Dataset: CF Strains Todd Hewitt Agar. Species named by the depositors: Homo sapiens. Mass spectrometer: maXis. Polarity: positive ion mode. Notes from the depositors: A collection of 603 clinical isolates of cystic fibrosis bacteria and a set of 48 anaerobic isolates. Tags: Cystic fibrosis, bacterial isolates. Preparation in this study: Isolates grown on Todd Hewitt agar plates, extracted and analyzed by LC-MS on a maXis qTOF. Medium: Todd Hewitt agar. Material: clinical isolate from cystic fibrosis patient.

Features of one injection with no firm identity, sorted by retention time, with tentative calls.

dict(id="S1", retention_time_s=46, selected_ion_mz=577.2466, mz=[129.0651,133.0598,166.0896,171.0755,182.0394,187.1060,189.0863,199.0720,201.1246,215.0983,217.0810,226.0829,227.0659,229.1191,244.0942,245.0883,245.1320,262.1034,270.1429,284.1232,288.1564,301.1528,316.1466,317.1548,340.1373,344.1452,365.1083,445.1932], RelativeIntensity=[19,19,8,21,8,14,44,8,23,9,100,8,46,37,58,9,8,24,12,8,13,9,33,11,8,22,8,28], ion=["C5H9N2O2+","C4H9N2O3+","","C7H11N2O3+","C3H8N3O6+","","","","","C4H15N4O6+","","","","","","C8H13N4O5+","","C9H16N3O6+","C12H20N3O4+","C12H18N3O5+","","C17H21N2O3+","","","C16H22NO7+","","C14H21O11+","C18H29N4O9+"])
Call: Likely formula C22H36N6O12 ([M+H]+, ion C22H37N6O12+). Confidence 0.89.

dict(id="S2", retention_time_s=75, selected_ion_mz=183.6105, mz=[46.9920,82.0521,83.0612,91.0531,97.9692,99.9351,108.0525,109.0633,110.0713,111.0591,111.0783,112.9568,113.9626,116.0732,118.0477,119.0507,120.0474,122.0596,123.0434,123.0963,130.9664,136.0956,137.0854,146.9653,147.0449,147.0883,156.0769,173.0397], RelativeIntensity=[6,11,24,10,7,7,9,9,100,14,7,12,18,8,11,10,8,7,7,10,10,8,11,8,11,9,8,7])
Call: Unassigned.

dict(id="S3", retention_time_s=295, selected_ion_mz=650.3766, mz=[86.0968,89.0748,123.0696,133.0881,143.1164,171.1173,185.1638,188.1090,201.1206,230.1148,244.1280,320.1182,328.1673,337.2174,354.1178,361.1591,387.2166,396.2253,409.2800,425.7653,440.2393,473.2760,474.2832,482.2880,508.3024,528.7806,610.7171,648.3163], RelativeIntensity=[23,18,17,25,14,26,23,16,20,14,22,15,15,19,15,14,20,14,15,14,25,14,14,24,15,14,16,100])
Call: Fragments with one fitting formula: 171.1173 C13H15+, 86.0968 C5H12N+.

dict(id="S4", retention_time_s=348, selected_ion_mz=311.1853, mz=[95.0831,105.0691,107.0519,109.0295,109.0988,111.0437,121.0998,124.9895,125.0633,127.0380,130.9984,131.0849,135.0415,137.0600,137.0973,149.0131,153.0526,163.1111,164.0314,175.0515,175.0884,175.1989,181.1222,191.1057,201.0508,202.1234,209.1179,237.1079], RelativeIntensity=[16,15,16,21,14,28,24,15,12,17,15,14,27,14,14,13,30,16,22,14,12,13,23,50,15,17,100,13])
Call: Likely formula C17H26O5 ([M+H]+, ion C17H27O5+).

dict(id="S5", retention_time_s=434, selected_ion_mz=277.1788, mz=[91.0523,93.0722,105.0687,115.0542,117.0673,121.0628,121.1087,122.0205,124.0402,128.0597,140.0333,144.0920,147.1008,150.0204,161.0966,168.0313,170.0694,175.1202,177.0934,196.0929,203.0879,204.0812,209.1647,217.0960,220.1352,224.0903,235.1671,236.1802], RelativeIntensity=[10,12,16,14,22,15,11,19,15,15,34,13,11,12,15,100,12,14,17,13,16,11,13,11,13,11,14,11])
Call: Neutral losses: C2H2O to 235.1671. Fragments with one fitting formula: 115.0542 C9H7+.

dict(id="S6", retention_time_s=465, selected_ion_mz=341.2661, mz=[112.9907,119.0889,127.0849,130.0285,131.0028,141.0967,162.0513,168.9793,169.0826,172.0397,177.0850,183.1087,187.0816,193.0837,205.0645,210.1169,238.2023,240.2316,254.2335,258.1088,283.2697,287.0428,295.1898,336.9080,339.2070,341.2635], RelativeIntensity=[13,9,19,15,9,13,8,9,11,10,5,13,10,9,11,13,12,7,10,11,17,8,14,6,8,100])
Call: Tentative composition C23H34NO+. What was isolated is the M+1 isotope of that ion.

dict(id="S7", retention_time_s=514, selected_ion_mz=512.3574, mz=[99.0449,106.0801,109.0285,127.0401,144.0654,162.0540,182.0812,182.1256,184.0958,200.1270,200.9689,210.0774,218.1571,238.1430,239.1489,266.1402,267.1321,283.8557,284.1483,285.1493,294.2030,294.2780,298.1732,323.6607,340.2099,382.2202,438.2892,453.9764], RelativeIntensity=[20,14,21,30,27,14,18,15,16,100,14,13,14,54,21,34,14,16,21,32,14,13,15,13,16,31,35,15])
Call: Fragments with one fitting formula: 144.0654 C6H10NO3+, 99.0449 C5H7O2+.

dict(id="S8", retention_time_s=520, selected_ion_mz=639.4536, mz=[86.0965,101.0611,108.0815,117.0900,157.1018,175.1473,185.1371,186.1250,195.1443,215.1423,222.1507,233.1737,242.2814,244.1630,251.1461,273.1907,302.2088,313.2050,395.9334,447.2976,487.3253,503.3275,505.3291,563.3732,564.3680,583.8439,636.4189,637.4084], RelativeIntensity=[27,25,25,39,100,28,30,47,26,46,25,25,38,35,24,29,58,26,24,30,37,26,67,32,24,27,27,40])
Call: Fragments with one fitting formula: 157.1018 C12H13+, 108.0815 C7H10N+, 86.0965 C5H12N+.

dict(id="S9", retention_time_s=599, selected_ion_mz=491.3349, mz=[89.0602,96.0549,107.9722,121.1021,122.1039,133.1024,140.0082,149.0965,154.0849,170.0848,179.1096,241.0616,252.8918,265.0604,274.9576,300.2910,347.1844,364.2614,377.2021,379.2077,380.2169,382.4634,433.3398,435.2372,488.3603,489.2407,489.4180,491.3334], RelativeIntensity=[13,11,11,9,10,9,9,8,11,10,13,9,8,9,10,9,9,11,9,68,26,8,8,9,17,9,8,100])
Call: Fragments with one fitting formula: 149.0965 C10H13O+, 121.1021 C9H13+, 89.0602 C4H9O2+.

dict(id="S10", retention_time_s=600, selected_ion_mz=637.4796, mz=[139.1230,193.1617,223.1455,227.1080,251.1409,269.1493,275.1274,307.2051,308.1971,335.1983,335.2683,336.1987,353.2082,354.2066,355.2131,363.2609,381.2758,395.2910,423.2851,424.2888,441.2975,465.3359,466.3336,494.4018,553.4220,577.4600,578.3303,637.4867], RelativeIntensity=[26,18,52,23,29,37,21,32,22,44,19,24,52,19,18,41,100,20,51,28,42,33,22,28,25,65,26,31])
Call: Neutral losses: C2H4O2 to 577.4600. Fragments with one fitting formula: 139.1230 C8H15N2+. Tentative formulas, best first: C36H65N2O7+ (87% of fragment height).

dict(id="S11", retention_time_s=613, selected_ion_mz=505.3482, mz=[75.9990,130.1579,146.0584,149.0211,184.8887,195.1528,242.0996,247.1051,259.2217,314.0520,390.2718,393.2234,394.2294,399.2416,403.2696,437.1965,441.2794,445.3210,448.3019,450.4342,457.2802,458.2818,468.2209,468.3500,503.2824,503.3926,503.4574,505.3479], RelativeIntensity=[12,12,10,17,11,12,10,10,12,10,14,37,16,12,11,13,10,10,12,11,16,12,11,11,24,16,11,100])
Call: Fragments with one fitting formula: 130.1579 C8H20N+.

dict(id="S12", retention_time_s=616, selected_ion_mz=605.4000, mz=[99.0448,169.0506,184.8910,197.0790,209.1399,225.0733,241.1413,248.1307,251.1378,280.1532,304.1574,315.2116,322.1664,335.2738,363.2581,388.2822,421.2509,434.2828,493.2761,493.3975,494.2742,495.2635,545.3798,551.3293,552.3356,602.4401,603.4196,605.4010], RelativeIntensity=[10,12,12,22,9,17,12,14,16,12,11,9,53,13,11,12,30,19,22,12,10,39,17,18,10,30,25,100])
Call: Neutral losses: C2H4O2 to 545.3798. Fragments with one fitting formula: 99.0448 C5H7O2+.

dict(id="S13", retention_time_s=621, selected_ion_mz=580.4575, mz=[116.0820,151.0910,163.1117,179.0695,179.1014,181.1210,190.1200,192.1370,218.1177,219.1243,220.0958,236.1272,236.1666,246.1166,253.1523,254.1443,262.1083,263.1107,264.1243,265.1245,312.8448,326.2984,458.3200,497.2786,498.2964,499.2820,562.7970,578.4324], RelativeIntensity=[16,11,37,10,13,14,43,29,29,12,12,36,12,13,11,19,49,18,100,17,14,11,12,26,13,12,11,25], ion=["","","C11H15O+","C10H11O3+","","C11H17O2+","","C12H18NO+","C13H16NO2+","","C12H14NO3+","C13H18NO3+","","","","","C14H16NO4+","","C14H18NO4+","","","","","","","","",""])
Call: Tentative composition C34H62NO6+. This ion alone may not settle the call. Confidence 0.61.

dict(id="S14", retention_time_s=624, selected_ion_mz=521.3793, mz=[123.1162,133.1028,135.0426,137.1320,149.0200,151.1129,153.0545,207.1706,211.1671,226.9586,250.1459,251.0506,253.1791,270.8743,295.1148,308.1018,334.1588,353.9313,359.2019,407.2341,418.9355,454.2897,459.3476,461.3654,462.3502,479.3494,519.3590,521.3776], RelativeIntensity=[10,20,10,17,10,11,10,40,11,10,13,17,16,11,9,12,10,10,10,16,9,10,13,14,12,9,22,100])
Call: Fragments with one fitting formula: 137.1320 C10H17+, 123.1162 C9H15+.

dict(id="S15", retention_time_s=630, selected_ion_mz=502.3864, mz=[155.0874,162.0460,163.0776,171.1176,175.0326,200.1409,202.0578,210.1828,213.8211,231.0878,237.1141,260.1296,261.0775,261.9133,278.1385,279.1389,369.1212,372.2528,373.2589,375.2535,377.2548,390.2629,391.2656,457.2854,459.1534,499.4052,500.3564,502.3907], RelativeIntensity=[14,11,10,11,11,10,9,11,11,20,11,18,12,10,51,16,11,21,22,10,10,100,41,10,10,13,11,41], ion=["","","","C13H15+","","","","C13H24NO+","","","","","","","C15H20NO4+","","","C23H34NO3+","","C23H35O4+","","C23H36NO4+","","","","","","precursor"])
Call: Tentative composition C31H52NO4+. This scan alone may not settle the call. Confidence 0.77.

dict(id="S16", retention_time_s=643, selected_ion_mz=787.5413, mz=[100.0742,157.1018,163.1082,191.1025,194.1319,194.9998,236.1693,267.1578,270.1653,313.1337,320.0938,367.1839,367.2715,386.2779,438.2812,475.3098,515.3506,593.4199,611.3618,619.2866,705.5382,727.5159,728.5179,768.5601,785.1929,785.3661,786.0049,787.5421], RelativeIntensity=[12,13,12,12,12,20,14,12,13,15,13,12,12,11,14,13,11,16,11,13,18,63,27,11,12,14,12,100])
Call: Neutral losses: C2H4O2 to 727.5159. Fragments with one fitting formula: 157.1018 C12H13+.

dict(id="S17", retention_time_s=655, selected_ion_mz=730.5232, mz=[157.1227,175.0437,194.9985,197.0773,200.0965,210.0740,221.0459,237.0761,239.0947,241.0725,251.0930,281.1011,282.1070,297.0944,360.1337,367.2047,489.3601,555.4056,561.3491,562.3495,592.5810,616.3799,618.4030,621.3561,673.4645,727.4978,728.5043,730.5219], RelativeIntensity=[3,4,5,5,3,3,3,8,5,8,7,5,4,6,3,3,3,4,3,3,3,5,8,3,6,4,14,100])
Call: Fragments with one fitting formula: 157.1227 C9H17O2+. Tentative formulas, best first: C41H73NNaO8+ (92% of fragment height).

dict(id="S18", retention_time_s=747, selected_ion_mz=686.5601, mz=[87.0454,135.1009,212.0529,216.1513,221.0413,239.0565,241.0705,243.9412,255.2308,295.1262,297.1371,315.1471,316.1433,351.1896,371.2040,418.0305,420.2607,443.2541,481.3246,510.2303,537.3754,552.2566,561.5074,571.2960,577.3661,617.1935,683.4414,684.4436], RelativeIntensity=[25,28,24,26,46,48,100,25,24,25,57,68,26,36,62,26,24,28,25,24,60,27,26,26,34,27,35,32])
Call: Tentative composition C39H76NO8+. This scan alone may not settle the call.
